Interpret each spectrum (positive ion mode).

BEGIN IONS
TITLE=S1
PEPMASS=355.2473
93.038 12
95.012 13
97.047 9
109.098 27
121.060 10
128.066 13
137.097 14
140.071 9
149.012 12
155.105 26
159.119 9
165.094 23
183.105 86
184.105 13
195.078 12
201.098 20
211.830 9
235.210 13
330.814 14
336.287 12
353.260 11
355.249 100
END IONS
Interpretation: Not annotated. Retention time: 5.4 min.

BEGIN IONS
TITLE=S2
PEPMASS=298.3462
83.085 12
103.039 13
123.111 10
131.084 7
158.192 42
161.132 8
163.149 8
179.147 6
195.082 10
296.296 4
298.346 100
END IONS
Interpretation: Best ion formula, uncertain: C20H44N+. A better scan would help confirm this. Retention time: 5.4 min.

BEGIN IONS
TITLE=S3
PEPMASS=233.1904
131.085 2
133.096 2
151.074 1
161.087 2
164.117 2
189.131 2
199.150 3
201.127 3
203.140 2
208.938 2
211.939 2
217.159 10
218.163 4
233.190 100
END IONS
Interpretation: Best ion formula, uncertain: C16H25O+. Retention time: 5.5 min.

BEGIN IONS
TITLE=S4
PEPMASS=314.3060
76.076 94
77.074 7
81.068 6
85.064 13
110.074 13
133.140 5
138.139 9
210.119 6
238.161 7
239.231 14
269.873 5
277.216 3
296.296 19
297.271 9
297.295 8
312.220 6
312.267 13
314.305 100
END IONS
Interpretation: [M+H]+ of C19H39NO2; a weak lead is R-Palmitoyl-(2-methyl) Ethanolamide, CCCCCCCCCCCCCCCC(=O)NCC(C)O or something close to it. Confidence 0.53. Retention time: 5.5 min.
Annotated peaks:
  76.076 C3H10NO+
  85.064 C5H9O+
  314.305 C19H40NO2+ precursor
Candidates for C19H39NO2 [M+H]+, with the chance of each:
  R-Palmitoyl-(2-methyl) Ethanolamide, CCCCCCCCCCCCCCCC(=O)NCC(C)O: 0.38
  something else: 0.62

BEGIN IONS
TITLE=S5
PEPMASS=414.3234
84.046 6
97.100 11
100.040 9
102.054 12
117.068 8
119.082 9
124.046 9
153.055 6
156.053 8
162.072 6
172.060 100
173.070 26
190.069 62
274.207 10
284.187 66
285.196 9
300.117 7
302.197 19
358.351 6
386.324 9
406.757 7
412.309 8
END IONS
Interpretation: No annotation. Retention time: 5.8 min.

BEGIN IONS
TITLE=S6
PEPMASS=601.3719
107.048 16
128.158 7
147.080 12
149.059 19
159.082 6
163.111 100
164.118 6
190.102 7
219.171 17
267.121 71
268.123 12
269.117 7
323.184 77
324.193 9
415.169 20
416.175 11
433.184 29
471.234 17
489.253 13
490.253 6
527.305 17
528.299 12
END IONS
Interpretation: Best ion formula, uncertain: C35H53O8+. Confidence 0.63. Retention time: 6.0 min.
Annotated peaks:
  107.048 C7H7O+
  147.080 C10H11O+
  149.059 C9H9O2+
  163.111 C11H15O+
  267.121 C14H19O5+
  269.117 C17H17O3+
  323.184 C18H27O5+
  433.184 C23H29O8+
  471.234 C27H35O7+
Candidates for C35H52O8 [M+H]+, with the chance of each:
  CC(C)(C)c1cc(CCC(=O)OCC(CO)(CO)COC(=O)CCc2cc(C(C)(C)C)c(O)c(C(C)(C)C)c2)ccc1O (in silico): 0.16
  something else: 0.84

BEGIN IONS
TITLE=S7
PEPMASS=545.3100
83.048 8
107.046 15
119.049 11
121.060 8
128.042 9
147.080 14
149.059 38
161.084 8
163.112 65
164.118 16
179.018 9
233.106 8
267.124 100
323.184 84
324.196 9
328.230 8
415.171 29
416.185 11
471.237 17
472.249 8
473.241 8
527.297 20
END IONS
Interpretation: Tentatively CC(C)(C)c1cc(CCC(=O)OCC(CO)(CO)COC(=O)CCc2ccc(O)c(C(C)(C)C)c2)ccc1O (C31H44O8, [M+H]+). Confidence 0.68. Retention time: 6.0 min.
Annotated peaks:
  83.048 C5H7O+
  119.049 C8H7O+
  147.080 C10H11O+
  149.059 C9H9O2+
  163.112 C11H15O+
  179.018 C5H7O7+
  267.124 C14H19O5+
  323.184 C18H27O5+
  416.185 C23H28O7+•
  471.237 C27H35O7+ loss of C4H10O
  527.297 C31H43O7+ loss of H2O
Candidates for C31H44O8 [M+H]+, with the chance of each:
  CC(C)(C)c1cc(CCC(=O)OCC(CO)(CO)COC(=O)CCc2ccc(O)c(C(C)(C)C)c2)ccc1O: 0.68
  something else: 0.32

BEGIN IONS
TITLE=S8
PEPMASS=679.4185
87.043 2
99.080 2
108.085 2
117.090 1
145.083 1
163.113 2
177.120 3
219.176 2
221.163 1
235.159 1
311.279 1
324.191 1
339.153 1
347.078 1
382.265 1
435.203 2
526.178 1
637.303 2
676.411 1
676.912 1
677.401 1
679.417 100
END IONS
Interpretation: Ion formula C39H60NaO8+; adduct and structure open. This ion alone may not settle the call. Retention time: 6.0 min.

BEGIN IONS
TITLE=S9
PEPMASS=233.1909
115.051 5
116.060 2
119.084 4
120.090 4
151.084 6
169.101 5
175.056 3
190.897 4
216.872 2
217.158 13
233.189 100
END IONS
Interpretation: Best ion formula, uncertain: C16H25O+. A better scan would help confirm this. Retention time: 6.0 min.

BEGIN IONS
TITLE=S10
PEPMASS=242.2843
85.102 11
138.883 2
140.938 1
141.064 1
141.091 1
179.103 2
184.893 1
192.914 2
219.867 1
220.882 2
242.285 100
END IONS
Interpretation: Ion formula C16H36N+; adduct and structure open. Retention time: 6.2 min.

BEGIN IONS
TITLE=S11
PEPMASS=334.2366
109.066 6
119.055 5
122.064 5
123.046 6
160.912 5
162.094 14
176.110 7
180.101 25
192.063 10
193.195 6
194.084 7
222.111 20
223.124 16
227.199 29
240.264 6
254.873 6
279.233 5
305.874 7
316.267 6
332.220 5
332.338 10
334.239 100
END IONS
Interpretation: Candidate ion formulas, none certain: C20H32NO3+ 0.35. Retention time: 6.2 min.

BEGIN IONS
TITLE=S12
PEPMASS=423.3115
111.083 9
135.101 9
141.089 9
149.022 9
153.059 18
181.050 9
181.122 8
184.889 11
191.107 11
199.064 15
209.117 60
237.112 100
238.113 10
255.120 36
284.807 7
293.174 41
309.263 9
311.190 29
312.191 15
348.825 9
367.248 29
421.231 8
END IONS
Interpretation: Losses from the precursor: C4H8 to 367.248. Candidate ion formulas, none certain: C25H43O5+ 0.53. Top candidate: [M+H]+ of C25H42O5. Under C25H43O5+: assigned ions: 367.248 C21H35O5+, 293.174 C17H25O4+, 237.112 C13H17O4+, 209.117 C12H17O3+, 191.107 C12H15O2+, 181.122 C11H17O2+, 181.050 C9H9O4+, 135.101 C6H15O3+. Retention time: 6.3 min.

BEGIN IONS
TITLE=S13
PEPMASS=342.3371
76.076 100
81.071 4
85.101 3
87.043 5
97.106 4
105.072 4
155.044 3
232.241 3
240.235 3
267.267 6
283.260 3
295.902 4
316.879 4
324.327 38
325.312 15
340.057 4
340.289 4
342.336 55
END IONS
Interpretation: C21H44NO2+; most likely C21H43NO2 as [M+H]+. No structure assigned. A better scan would help confirm this. Confidence 0.83. Retention time: 6.3 min.
Annotated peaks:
  76.076 C3H10NO+
  87.043 C4H7O2+
  267.267 C18H35O+ loss of C3H9NO
  324.327 C21H42NO+ loss of H2O
  342.336 C21H44NO2+ precursor
Candidates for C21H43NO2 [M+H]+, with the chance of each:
  N-(3-hydroxypropyl)octadecanamide, CCCCCCCCCCCCCCCCCC(=O)NCCCO: 0.13
  NAE 19:0, CCCCCCCCCCCCCCCCCCC(=O)NCCO: 0.03
  something else: 0.84

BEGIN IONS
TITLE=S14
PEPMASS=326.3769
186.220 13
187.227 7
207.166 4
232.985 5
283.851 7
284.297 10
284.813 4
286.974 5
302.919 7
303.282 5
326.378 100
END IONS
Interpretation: [M]+ of C22H48N; a weak lead is Didecyl-dimethylammonium, CCCCCCCCCC[N+](C)(C)CCCCCCCCCC or something close to it. Retention time: 6.4 min.

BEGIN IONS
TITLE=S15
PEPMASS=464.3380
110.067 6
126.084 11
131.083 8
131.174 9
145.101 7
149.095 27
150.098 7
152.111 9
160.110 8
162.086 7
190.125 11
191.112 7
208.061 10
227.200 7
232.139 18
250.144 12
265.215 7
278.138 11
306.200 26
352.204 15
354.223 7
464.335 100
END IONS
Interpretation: Best ion formula, uncertain: C27H46NO5+. Retention time: 6.4 min.

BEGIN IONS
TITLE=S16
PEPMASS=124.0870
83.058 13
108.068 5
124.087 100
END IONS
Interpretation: Ion formula C6H10N3+; adduct and structure open. A better scan would help confirm this. Retention time: 6.4 min.

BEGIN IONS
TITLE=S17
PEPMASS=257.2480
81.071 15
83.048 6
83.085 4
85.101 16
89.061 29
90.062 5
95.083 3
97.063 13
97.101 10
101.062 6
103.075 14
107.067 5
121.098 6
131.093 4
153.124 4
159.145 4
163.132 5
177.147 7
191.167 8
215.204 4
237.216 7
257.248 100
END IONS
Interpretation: C16H33O2+; most likely C16H32O2 as [M+H]+. No structure assigned. Retention time: 6.5 min.

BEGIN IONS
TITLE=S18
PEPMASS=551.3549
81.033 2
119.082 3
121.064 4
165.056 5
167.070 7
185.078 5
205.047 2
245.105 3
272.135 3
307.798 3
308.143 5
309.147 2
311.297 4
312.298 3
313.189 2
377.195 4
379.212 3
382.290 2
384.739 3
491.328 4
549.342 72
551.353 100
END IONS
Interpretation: Best ion formula, uncertain: C29H52NaO8+. Retention time: 6.6 min.

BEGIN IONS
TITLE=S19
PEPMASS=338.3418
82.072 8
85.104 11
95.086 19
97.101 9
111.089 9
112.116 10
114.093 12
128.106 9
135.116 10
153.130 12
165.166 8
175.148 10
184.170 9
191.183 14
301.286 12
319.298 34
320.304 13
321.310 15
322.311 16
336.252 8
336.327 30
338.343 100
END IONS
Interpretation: Best ion formula, uncertain: C22H44NO+. Retention time: 6.9 min.

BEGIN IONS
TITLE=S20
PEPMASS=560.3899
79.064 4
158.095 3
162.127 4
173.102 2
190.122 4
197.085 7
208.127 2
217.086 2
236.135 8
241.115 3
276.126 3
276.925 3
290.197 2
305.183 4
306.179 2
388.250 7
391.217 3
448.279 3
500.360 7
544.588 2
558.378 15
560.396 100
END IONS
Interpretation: Best ion formula, uncertain: C31H55NNaO6+. This ion alone may not settle the call. Retention time: 6.9 min.

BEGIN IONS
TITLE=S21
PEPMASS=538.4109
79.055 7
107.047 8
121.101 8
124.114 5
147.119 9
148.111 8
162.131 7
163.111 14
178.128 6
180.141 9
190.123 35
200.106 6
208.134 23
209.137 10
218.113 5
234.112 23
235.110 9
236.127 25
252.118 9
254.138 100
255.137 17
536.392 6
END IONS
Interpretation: Best ion formula, uncertain: C31H56NO6+. Confidence 0.81. Retention time: 6.9 min.
Annotated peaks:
  121.101 C9H13+
  148.111 C10H14N+
  163.111 C11H15O+
  190.123 C12H16NO+
  200.106 C13H14NO+
  208.134 C12H18NO2+
  234.112 C13H16NO3+
  235.110 C17H15O+
  236.127 C13H18NO3+
  254.138 C13H20NO4+
  255.137 C17H19O2+

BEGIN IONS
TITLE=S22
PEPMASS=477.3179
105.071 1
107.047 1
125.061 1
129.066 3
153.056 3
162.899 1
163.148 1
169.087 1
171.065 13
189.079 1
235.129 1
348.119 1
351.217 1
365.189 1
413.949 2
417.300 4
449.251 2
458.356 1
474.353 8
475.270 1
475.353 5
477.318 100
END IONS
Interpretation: Not annotated. Retention time: 7.0 min.

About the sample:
Instrument: maXis
Run type: blank
Data set: AMG 500 09202016
MassIVE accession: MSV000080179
